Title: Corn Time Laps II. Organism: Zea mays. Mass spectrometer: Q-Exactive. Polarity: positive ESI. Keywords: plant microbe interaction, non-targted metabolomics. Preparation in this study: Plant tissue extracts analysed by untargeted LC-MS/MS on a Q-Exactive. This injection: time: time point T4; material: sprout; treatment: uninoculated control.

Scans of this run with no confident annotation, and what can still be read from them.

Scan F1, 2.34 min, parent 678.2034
over 50%: 170.0812 [C8H12NO3+],329.0650 [C17H13O7+]
10 to 50%: 124.0757 [C7H10NO+],299.0542 [C16H11O6+],313.0333 [C16H9O7+],315.0494 [C16H11O7+],327.0499 [C17H11O7+],345.0599 [C17H13O8+],470.1107
up to 10%: 85.0285 [C4H5O2+],188.0918 [C8H14NO4+],313.0677,323.0556 [C18H11O6+],339.0493,343.0813 [C18H15O7+],351.0497 [C19H11O7+],413.0864 [C21H17O9+],434.1260,452.0945,468.1290,496.1236 [C25H22NO10+],532.1448 [C25H26NO12+]
C31H36NO16+; most likely C31H35NO16 as [M+H]+. No structure assigned. (p = 0.81)

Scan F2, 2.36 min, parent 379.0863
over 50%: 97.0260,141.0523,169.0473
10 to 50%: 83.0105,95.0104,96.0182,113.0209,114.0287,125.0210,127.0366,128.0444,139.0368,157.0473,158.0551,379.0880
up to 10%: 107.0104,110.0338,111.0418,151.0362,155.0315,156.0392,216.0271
Candidate ion formulas, none certain: C12H20NaO12+ (score 0.12, explains 97%). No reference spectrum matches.

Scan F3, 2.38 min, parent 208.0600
over 50%: 95.0492 [C6H7O+],120.0445 [C7H6NO+],149.0474 [C8H7NO2+•],165.0422 [C8H7NO3+•]
10 to 50%: 79.0545 [C6H7+],106.0286 [C6H4NO+],109.0649 [C7H9O+],121.0522 [C7H7NO+•],122.0362 [C7H6O2+•],125.0597 [C7H9O2+],134.0236 [C7H4NO2+],137.0597 [C8H9O2+],150.0187 [C7H4NO3+],150.0550 [C8H8NO2+],166.0500 [C8H8NO3+],167.0534,178.0500 [C9H8NO3+],180.0653 [C9H10NO3+],208.0593 [precursor]
up to 10%: 93.0574,98.9756,119.0367
Tentative composition C10H10NO4+. (p = 0.81)

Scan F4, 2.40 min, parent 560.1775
over 50%: 298.0704 [C16H12NO5+]
10 to 50%: 86.0602 [C4H8NO+],283.0598 [C16H11O5+],311.0546 [C17H11O6+],313.0698 [C17H13O6+],352.0819 [C19H14NO6+],414.1185 [C21H20NO8+]
up to 10%: 85.0285 [C4H5O2+],129.0541,295.0592,299.0548,307.0588,323.0906,329.0648 [C17H13O7+],378.0970 [C21H16NO6+],379.0811 [C21H15O7+],396.1059,397.0915 [C21H17O8+],444.1281
C27H30NO12+; most likely C27H29NO12 as [M+H]+. No structure assigned. (p = 0.80)

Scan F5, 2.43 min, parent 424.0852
over 50%: 213.0371 [C7H10NaO6+]
10 to 50%: 169.0473 [C6H10NaO4+],231.0478 [C7H12NaO7+],259.0424 [C8H12NaO8+],424.0854 [precursor]
up to 10%: 161.0451,185.0423,216.0279,227.1280,407.0815
C16H19NNaO11+; most likely C16H19NO11 as [M+Na]+. No structure assigned. Another ion of the same compound would help confirm this. (p = 0.89)

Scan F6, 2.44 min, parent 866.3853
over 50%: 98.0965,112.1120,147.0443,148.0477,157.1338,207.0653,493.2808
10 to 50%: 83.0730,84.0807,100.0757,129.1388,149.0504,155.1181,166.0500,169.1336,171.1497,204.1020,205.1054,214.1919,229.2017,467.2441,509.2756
Low-mass fragments fit 171.1497 C9H19N2O+, 169.1336 C9H17N2O+, 157.1338 C8H17N2O+, 155.1181 C8H15N2O+, 129.1388 C7H17N2+, 112.1120 C7H14N+, 100.0757 C5H10NO+, 98.0965 C6H12N+, 84.0807 C5H10N+. No formula scored well. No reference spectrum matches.

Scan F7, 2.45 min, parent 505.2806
over 50%: 265.0857 [C17H13O3+],505.2807 [precursor]
10 to 50%: 419.1967 [C25H27N2O4+],448.2227 [C26H30N3O4+],450.2379 [C26H32N3O4+],462.2395 [C27H32N3O4+]
up to 10%: 84.0809 [C5H10N+],98.0962 [C6H12N+],110.0968 [C7H12N+],119.0491 [C8H7O+],120.0571,134.1220,153.1020 [C8H13N2O+],155.1182 [C8H15N2O+],178.0498 [C9H8NO3+],184.1444 [C9H18N3O+],198.1601 [C10H20N3O+],204.1029 [C12H14NO2+],224.1756 [C12H22N3O+],250.2954,297.0861 [C16H13N2O4+],417.1798 [C25H25N2O4+]
Tentative composition C29H37N4O4+. (p = 0.59)

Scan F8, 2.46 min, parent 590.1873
over 50%: 328.0814 [C17H14NO6+]
10 to 50%: 86.0601 [C4H8NO+],313.0701 [C17H13O6+],341.0658 [C18H13O7+],343.0814 [C18H15O7+],382.0922 [C20H16NO7+],444.1288 [C22H22NO9+]
up to 10%: 85.0285 [C4H5O2+],325.0702,329.0649,359.0763 [C18H15O8+],365.0641,408.1080 [C22H18NO7+],409.0916 [C22H17O8+],426.1183,427.1016 [C22H19O9+]
Tentative composition C28H32NO13+. (p = 0.59)

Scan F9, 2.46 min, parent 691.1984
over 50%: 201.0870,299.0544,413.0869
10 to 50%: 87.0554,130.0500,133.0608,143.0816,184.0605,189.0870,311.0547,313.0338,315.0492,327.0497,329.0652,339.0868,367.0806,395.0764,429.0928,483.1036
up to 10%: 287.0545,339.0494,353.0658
Low-mass fragments fit 143.0816 C6H11N2O2+, 130.0500 C5H8NO3+, 87.0554 C3H7N2O+. Candidate ion formulas, none certain: C31H35N2O16+ (score 0.10, explains 100%). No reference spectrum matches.

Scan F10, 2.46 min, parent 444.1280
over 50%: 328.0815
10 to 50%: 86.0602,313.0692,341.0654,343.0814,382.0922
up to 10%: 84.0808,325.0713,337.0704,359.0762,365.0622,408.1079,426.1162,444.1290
Low-mass fragments fit 86.0602 C4H8NO+. Candidate ion formulas, none certain: C14H26N3O11S+ (score 0.19, explains 97%). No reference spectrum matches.

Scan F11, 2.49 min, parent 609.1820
over 50%: 313.0698 [C17H13O6+],343.0814 [C18H15O7+],367.0813 [C20H15O7+]
10 to 50%: 85.0285 [C4H5O2+],339.0863 [C19H15O6+],379.0810,393.0970,397.0919 [C21H17O8+],409.0920,411.1075 [C22H19O8+],427.1021 [C22H19O9+],445.1131 [C22H21O10+],463.1236 [C22H23O11+]
up to 10%: 301.0706 [C16H13O6+],325.0711 [C18H13O6+],353.1025 [C20H17O6+],355.0807 [C19H15O7+],365.1022 [C21H17O6+],381.0964,391.0807,429.1175 [C22H21O9+],447.1288
[M+H]+ of C28H32O15; a weak lead is COc1cc(-c2cc(=O)c3c(O)c(C4OC(CO)C(O)C(O)C4OC4OC(C)C(O)C(O)C4O)c(O)cc3o2)ccc1O or something close to it. Likely class: Flavonoids. (p = 0.51)

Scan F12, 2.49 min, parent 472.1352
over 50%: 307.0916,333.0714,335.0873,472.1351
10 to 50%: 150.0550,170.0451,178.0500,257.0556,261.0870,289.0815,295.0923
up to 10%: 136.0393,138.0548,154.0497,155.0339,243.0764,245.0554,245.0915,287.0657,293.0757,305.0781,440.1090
Candidate ion formulas, none certain: C22H22N3O9+ (score 0.55, explains 100%). The first would be C22H21N3O9 as [M+H]+. Assuming C22H22N3O9+: peaks explained: 440.1090 C21H18N3O8+, 335.0873 C15H15N2O7+, 333.0714 C15H13N2O7+, 307.0916 C14H15N2O6+, 305.0781 C14H13N2O6+, 295.0923 C13H15N2O6+, 293.0757 C13H13N2O6+, 289.0815 C14H13N2O5+, 287.0657 C14H11N2O5+, 261.0870 C13H13N2O4+, 257.0556 C13H9N2O4+, 245.0915 C13H13N2O3+, 245.0554 C12H9N2O4+, 243.0764 C13H11N2O3+, 178.0500 C9H8NO3+, 170.0451 C7H8NO4+, 155.0339 C7H7O4+, 154.0497 C7H8NO3+, 150.0550 C8H8NO2+, 138.0548 C7H8NO2+, 136.0393 C7H6NO2+. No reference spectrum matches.

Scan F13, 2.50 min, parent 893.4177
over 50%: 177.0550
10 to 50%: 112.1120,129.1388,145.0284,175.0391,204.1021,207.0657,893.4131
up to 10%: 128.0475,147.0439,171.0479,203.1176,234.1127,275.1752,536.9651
Low-mass fragments fit 129.1388 C7H17N2+, 112.1120 C7H14N+. No formula scored well. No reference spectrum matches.

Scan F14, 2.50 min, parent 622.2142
over 50%: 328.0813 [C17H14NO6+]
10 to 50%: 86.0601 [C4H8NO+],313.0705 [C17H13O6+],341.0660 [C18H13O7+],343.0812 [C18H15O7+],382.0925 [C20H16NO7+],409.0918,427.1026 [C22H19O9+],444.1288 [C22H22NO9+]
up to 10%: 85.0286 [C4H5O2+],217.0620,287.0540,288.0580,315.0971,327.0502 [C17H11O7+],359.0764 [C18H15O8+],367.0814,381.0969 [C21H17O7+],474.1379 [C23H24NO10+],590.1866 [C28H32NO13+]
C29H36NO14+; most likely C29H35NO14 as [M+H]+. No structure assigned. (p = 0.79)

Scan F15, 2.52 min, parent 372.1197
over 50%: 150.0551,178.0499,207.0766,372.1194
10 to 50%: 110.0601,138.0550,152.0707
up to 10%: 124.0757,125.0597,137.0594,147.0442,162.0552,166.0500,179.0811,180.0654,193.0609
Candidate ion formulas, none certain: C18H18N3O6+ (score 0.62, explains 100%); C16H20F2N3O3S+ (score 0.27, explains 100%). The first would be C18H17N3O6 as [M+H]+. Assuming C18H18N3O6+: fragments: 207.0766 C10H11N2O3+, 180.0654 C9H10NO3+, 179.0811 C9H11N2O2+, 178.0499 C9H8NO3+, 166.0500 C8H8NO3+, 162.0552 C9H8NO2+, 152.0707 C8H10NO2+, 150.0551 C8H8NO2+, 147.0442 C9H7O2+, 138.0550 C7H8NO2+, 124.0757 C7H10NO+, 110.0601 C6H8NO+. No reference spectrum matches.
